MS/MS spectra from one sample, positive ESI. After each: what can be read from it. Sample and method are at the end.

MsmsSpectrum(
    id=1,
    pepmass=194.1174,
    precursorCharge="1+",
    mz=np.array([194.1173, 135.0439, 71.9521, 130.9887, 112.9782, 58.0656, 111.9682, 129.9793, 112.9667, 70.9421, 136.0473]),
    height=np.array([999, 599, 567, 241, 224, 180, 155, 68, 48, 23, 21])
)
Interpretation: Likely formula C11H16NO2 ([M]+, ion C11H16NO2+). tR 231 s.

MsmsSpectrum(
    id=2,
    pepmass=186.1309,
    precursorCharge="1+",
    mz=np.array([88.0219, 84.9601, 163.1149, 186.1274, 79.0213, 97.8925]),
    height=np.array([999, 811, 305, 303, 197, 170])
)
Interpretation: Tentative composition C10H20NS+. A better scan would help confirm this. tR 235 s.

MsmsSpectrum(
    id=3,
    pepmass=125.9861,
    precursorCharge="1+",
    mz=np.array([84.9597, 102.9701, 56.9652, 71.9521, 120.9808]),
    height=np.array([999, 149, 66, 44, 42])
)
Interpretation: Reads as calcium adduct ion (CaC3H4NO2+). tR 243 s.

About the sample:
Instrument: Q Exactive
Sample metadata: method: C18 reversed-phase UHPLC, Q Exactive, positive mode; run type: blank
Dataset: SEED - Rat Cecum
Tags: SEED, CMI, rat, cecum
